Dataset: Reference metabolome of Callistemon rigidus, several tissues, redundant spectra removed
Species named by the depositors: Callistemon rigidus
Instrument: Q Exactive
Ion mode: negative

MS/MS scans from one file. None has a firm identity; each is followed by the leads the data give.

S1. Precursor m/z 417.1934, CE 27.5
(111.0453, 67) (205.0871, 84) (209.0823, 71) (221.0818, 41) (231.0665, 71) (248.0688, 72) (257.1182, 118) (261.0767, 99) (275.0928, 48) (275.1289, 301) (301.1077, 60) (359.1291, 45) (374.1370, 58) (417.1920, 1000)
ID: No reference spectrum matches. Formula candidates: C23H29O7- (score 0.38, explains 88%). Low-mass fragments fit 111.0453 C6H7O2-.

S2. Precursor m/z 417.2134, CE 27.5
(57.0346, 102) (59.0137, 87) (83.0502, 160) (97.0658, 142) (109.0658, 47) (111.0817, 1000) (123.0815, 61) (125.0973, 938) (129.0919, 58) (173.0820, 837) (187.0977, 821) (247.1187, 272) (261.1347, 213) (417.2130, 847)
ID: Ion formula probably C20H33O9-.
Peaks: 57.0346 = C3H5O- | 59.0137 = C2H3O2- | 83.0502 = C5H7O- | 97.0658 = C6H9O- | 109.0658 = C7H9O- | 111.0817 = C7H11O- | 123.0815 = C8H11O- | 125.0973 = C8H13O- | 129.0919 = C7H13O2- | 173.0820 = C8H13O4- | 187.0977 = C9H15O4- | 247.1187 = C11H19O6- | 261.1347 = C12H21O6- | 417.2130 = C20H33O9- precursor

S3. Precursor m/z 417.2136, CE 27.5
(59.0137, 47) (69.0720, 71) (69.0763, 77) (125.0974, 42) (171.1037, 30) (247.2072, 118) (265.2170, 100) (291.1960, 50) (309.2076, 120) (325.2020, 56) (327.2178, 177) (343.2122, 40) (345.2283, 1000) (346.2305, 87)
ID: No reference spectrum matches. Formula candidates: C20H33O9- (score 0.81, explains 79%). Top candidate: [M-H]- of C20H34O9. Under C20H33O9-: fragment formulas: 345.2283 C18H33O6-, 343.2122 C18H31O6-, 327.2178 C18H31O5-, 325.2020 C18H29O5-, 309.2076 C18H29O4-, 291.1960 C18H27O3-, 265.2170 C17H29O2-, 247.2072 C17H27O-, 125.0974 C8H13O-, 69.0720 C5H9-, 59.0137 C2H3O2-.

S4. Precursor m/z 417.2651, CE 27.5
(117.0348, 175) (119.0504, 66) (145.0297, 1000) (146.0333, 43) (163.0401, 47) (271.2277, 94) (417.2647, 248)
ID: Likely O=C(O)CCCCCCCCCCCCCCCOC(=O)C=Cc1ccc(O)cc1 or a close isomer (C25H38O5, [M-H]-). Estimated probability 0.75.
Structure candidates for C25H38O5 [M-H]-, most likely first: O=C(O)CCCCCCCCCCCCCCCOC(=O)C=Cc1ccc(O)cc1: 75% | something else: 25%
Peaks: 117.0348 = C8H5O- | 119.0504 = C8H7O- | 145.0297 = C9H5O2- | 163.0401 = C9H7O3- | 271.2277 = C16H31O3- | 417.2647 = C25H37O5- precursor

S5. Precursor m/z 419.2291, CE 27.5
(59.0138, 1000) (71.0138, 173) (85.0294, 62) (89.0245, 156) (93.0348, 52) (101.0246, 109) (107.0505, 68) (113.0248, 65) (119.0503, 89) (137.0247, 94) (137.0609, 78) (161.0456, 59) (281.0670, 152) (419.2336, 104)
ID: Ion formula probably C20H35O9-. Estimated probability 0.86.
Peaks: 59.0138 = C2H3O2- | 71.0138 = C3H3O2- | 85.0294 = C4H5O2- | 89.0245 = C3H5O3- | 93.0348 = C6H5O- | 101.0246 = C4H5O3- | 107.0505 = C7H7O- | 113.0248 = C5H5O3- | 119.0503 = C8H7O- | 137.0247 = C7H5O3- | 137.0609 = C8H9O2- | 161.0456 = C6H9O5- | 419.2336 = C20H35O9- precursor

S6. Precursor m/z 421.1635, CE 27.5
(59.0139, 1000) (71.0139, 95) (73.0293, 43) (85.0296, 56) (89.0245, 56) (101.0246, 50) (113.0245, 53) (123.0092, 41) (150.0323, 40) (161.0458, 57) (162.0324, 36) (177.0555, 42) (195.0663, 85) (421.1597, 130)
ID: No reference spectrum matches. Formula: undetermined. Low-mass fragments fit 161.0458 C6H9O5-, 113.0245 C5H5O3-, 89.0245 C3H5O3-, 85.0296 C4H5O2-, 71.0139 C3H3O2-, 59.0139 C2H3O2-.

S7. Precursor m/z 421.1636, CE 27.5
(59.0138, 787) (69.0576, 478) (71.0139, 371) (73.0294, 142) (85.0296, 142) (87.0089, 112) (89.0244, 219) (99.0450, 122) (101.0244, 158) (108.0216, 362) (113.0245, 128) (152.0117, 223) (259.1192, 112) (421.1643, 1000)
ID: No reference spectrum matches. Formula: undetermined. Low-mass fragments fit 113.0245 C5H5O3-, 101.0244 C4H5O3-, 99.0450 C5H7O2-, 89.0244 C3H5O3-, 87.0089 C3H3O3-, 85.0296 C4H5O2-, 73.0294 C3H5O2-, 71.0139 C3H3O2-, 59.0138 C2H3O2-.

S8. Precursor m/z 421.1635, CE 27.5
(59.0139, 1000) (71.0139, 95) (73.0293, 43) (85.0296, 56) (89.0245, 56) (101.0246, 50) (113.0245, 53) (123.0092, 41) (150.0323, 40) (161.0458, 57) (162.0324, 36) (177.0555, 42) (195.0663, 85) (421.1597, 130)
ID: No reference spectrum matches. Formula: undetermined. Low-mass fragments fit 161.0458 C6H9O5-, 113.0245 C5H5O3-, 89.0245 C3H5O3-, 85.0296 C4H5O2-, 71.0139 C3H3O2-, 59.0139 C2H3O2-.
